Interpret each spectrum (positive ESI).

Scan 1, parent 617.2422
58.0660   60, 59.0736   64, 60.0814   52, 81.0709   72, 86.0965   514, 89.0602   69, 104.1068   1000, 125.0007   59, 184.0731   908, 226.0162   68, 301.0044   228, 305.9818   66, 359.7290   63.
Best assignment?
Fragments with one fitting formula: 104.1068 C5H14NO+, 89.0602 C4H9O2+, 86.0965 C5H12N+, 81.0709 C6H9+, 60.0814 C3H10N+, 58.0660 C3H8N+. Possible markers: 104.1068 (choline). Formula: undetermined. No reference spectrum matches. tR 4.9 min.

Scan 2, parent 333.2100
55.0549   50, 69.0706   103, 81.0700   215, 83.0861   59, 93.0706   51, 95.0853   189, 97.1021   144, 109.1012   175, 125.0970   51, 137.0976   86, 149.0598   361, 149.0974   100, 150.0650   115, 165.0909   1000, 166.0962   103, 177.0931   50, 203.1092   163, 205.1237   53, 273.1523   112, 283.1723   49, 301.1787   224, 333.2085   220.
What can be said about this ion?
Fragments with one fitting formula: 149.0974 C10H13O+, 125.0970 C8H13O+, 109.1012 C8H13+, 97.1021 C7H13+, 95.0853 C7H11+, 93.0706 C7H9+, 83.0861 C6H11+, 81.0700 C6H9+, 69.0706 C5H9+. Formula candidates: C17H33O4S+, score 0.19. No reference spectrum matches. tR 4.9 min.

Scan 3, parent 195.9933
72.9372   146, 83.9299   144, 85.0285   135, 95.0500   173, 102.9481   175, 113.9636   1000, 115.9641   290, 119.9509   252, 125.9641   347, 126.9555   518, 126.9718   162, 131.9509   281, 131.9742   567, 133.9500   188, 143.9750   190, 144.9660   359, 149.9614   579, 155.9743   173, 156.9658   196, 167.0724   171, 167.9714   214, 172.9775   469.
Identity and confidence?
Likely inorganic or metal-containing ion. Confidence 0.80. tR 4.8 min.

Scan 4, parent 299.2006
57.0706   40 = C4H9+, 81.0708   119 = C6H9+, 83.0498   114 = C5H7O+, 95.0863   83 = C7H11+, 107.0500   40 = C7H7O+, 107.0868   84, 109.0660   238 = C7H9O+, 109.1023   76 = C8H13+, 119.0870   124, 121.1026   82, 143.0868   37, 145.1031   93, 149.0974   38, 159.1179   42 = C12H15+, 169.1029   39, 171.1180   76 = C13H15+, 213.1660   39, 223.1508   44, 231.1775   124, 253.8834   45, 281.1929   48, 299.2005   1000 = precursor.
What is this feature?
Composition C20H27O2+; not identified further. This scan alone may not settle the call. Confidence 0.97. tR 4.2 min.

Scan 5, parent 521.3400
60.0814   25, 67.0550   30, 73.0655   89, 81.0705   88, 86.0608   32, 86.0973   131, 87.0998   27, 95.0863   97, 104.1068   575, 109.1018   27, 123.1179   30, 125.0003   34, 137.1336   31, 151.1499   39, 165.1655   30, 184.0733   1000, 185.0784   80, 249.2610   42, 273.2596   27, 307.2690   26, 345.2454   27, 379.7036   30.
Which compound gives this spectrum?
Fragments with one fitting formula: 104.1068 C5H14NO+, 95.0863 C7H11+, 86.0973 C5H12N+, 81.0705 C6H9+, 73.0655 C4H9O+. Possible markers: 104.1068 (choline). Formula: undetermined. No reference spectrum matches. tR 4.6 min.

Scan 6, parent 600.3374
81.0705   192 = C6H9+, 95.0861   185 = C7H11+, 135.1177   108 = C10H15+, 145.1030   93, 147.1181   191 = C11H15+, 148.0049   91, 157.1027   215, 159.1187   224, 184.0761   92 = C12H10NO+, 317.2292   85, 335.2363   423, 336.2441   99, 341.3105   87, 343.2657   138 = C23H35O2+, 353.2470   1000, 354.2498   389, 355.2686   306, 371.2581   581 = C24H35O3+, 372.2651   118, 373.2780   94, 389.2685   687 = C24H37O4+, 390.2785   280 = C27H36NO+.
Annotation?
Composition C30H50NO11+; not identified further. Likely class: Steroids and steroid derivatives. Confidence 0.93. tR 3.8 min.

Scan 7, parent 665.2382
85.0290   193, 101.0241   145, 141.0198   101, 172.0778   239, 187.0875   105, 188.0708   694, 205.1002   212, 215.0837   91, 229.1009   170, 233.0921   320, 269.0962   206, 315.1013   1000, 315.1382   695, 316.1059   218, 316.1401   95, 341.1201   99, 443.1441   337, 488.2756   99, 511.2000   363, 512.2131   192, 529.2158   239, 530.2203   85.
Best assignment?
Fragments with one fitting formula: 85.0290 C4H5O2+. Formula: undetermined. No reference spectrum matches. tR 3.9 min.

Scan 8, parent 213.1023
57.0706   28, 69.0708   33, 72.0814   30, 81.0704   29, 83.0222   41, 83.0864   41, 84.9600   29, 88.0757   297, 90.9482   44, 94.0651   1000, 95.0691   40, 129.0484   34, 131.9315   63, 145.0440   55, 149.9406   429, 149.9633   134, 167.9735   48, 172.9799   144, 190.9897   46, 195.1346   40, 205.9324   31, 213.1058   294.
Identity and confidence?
Best structure, with high confidence: 1,3-Diphenylurea, O=C(Nc1ccccc1)Nc1ccccc1 (C13H12N2O, [M+H]+). tR 3.9 min.

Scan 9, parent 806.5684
60.0811   36, 86.0964   164 = C5H12N+, 104.1069   367 = C5H14NO+, 124.9999   51, 184.0733   1000, 185.0769   54, 520.3400   39.
Annotation?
Tentative composition C44H82NNaO8P+. This scan alone may not settle the call. Confidence 0.54. tR 5.0 min.

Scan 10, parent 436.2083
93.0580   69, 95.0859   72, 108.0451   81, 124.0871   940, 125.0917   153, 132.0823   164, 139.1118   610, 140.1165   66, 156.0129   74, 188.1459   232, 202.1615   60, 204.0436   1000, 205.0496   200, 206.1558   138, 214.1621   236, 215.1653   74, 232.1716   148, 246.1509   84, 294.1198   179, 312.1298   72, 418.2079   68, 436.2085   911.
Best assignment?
Fragments with one fitting formula: 108.0451 C6H6NO+, 95.0859 C7H11+. Formula: undetermined. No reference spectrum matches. tR 4.1 min.

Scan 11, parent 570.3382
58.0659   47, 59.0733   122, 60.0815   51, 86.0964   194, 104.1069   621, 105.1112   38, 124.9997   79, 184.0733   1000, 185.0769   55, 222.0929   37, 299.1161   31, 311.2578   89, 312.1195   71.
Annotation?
Fragments with one fitting formula: 104.1069 C5H14NO+, 86.0964 C5H12N+, 60.0815 C3H10N+. Possible markers: 104.1069 (choline). Formula candidates: C31H49NNaO7+, score 0.08. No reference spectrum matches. tR 4.9 min.

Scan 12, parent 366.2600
60.0789   42, 60.0816   240 = C3H10N+, 81.0703   75 = C6H9+, 85.0284   1000 = C4H5O2+, 93.0705   68 = C7H9+, 95.0861   90 = C7H11+, 97.1021   42 = C7H13+, 107.0864   93 = C8H11+, 109.1018   72 = C8H13+, 114.0592   44, 121.1016   61 = C9H13+, 131.0871   41, 135.1187   46, 138.0569   258, 139.8636   49, 264.9918   243, 277.0786   47, 285.8780   80, 315.8905   159, 324.0064   229, 343.8863   234, 366.2633   583 = precursor.
Which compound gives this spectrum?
Tentatively the lipid CAR 14:3 (C21H35NO4, [M+H]+). Confidence 0.55. tR 4.1 min.

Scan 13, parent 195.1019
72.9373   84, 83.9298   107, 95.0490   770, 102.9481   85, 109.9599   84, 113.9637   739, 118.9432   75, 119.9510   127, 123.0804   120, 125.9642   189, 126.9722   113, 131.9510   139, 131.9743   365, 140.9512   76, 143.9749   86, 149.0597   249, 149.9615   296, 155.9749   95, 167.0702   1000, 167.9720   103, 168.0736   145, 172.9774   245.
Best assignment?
[M+H]+ of C11H14O3; a weak lead is Ethyl 4-ethoxybenzoate, CCOC(=O)c1ccc(OCC)cc1 or something close to it. Some main peaks are unassigned, so the spectrum may be mixed. tR 4.8 min.

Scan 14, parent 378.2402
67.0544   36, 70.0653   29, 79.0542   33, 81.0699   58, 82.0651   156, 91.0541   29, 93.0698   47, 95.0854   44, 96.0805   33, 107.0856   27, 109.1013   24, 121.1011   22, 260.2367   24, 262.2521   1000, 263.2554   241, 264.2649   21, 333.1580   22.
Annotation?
Composition C18H37NO5P+; not identified further. tR 4.5 min.

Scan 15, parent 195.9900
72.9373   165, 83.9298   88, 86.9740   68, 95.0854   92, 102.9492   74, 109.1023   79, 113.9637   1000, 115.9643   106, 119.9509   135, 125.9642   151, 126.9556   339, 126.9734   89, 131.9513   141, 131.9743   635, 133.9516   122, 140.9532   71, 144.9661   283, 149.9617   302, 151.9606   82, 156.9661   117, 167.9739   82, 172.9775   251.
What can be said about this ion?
Likely inorganic or metal-containing ion. Confidence 0.80. tR 3.8 min.

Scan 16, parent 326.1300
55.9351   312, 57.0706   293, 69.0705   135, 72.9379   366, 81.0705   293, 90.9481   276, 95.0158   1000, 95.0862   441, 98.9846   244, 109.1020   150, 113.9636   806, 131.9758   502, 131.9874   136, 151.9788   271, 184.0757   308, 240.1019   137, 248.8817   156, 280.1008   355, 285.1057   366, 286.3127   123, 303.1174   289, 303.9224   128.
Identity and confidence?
Fragments with one fitting formula: 109.1020 C8H13+, 95.0862 C7H11+, 81.0705 C6H9+, 69.0705 C5H9+, 57.0706 C4H9+. Formula: undetermined. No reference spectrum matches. tR 5.0 min.

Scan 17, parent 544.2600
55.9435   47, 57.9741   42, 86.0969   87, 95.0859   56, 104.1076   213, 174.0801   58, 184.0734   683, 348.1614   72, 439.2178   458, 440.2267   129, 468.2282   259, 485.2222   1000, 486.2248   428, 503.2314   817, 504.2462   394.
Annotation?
Fragments with one fitting formula: 104.1076 C5H14NO+, 95.0859 C7H11+, 86.0969 C5H12N+. Possible markers: 104.1076 (choline). Formula: undetermined. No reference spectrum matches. tR 4.4 min.

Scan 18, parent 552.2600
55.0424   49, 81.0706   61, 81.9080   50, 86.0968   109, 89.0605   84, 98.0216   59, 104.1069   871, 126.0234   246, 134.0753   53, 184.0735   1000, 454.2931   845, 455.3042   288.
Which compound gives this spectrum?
Fragments with one fitting formula: 104.1069 C5H14NO+, 89.0605 C4H9O2+, 86.0968 C5H12N+, 81.0706 C6H9+. Possible markers: 104.1069 (choline). Formula: undetermined. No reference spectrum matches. tR 3.9 min.

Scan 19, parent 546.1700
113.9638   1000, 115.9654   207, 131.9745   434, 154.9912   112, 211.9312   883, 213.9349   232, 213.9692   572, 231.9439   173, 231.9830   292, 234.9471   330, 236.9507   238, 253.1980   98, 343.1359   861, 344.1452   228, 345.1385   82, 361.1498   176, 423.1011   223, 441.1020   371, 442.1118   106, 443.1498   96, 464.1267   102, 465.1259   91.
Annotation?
Formula: undetermined. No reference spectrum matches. tR 3.7 min.

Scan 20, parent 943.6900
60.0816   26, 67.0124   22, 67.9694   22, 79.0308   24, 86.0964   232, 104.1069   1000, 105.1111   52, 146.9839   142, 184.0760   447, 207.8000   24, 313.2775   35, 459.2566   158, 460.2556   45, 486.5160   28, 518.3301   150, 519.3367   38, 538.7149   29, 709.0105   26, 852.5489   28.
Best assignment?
Fragments with one fitting formula: 104.1069 C5H14NO+, 86.0964 C5H12N+. Possible markers: 104.1069 (choline). Formula: undetermined. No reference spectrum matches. tR 5.1 min.

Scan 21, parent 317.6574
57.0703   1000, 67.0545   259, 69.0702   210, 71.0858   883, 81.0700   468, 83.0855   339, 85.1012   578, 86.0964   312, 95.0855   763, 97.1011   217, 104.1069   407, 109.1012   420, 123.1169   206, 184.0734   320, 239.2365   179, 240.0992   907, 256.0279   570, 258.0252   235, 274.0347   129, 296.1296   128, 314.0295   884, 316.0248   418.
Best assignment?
Fragments with one fitting formula: 109.1012 C8H13+, 104.1069 C5H14NO+, 97.1011 C7H13+, 95.0855 C7H11+, 86.0964 C5H12N+, 85.1012 C6H13+, 83.0855 C6H11+, 81.0700 C6H9+, 71.0858 C5H11+, 69.0702 C5H9+, 67.0545 C5H7+, 57.0703 C4H9+. Possible markers: 104.1069 (choline). Formula: undetermined. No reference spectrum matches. tR 5.1 min.

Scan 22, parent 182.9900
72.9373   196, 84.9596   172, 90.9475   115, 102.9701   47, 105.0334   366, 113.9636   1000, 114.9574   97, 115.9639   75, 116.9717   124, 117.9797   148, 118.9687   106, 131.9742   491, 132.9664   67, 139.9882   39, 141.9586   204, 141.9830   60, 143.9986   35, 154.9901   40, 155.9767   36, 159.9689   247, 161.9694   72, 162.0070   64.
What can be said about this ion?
Likely inorganic or metal-containing ion. Confidence 0.80. tR 4.6 min.

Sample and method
Source: Homo sapiens
Mass spectrometer: Q Exactive
Preparation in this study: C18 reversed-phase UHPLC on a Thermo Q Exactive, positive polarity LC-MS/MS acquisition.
Material: blood plasma
Method: C18 RP-UHPLC, positive mode, Q Exactive
Title: ONR HumanStudy
MassIVE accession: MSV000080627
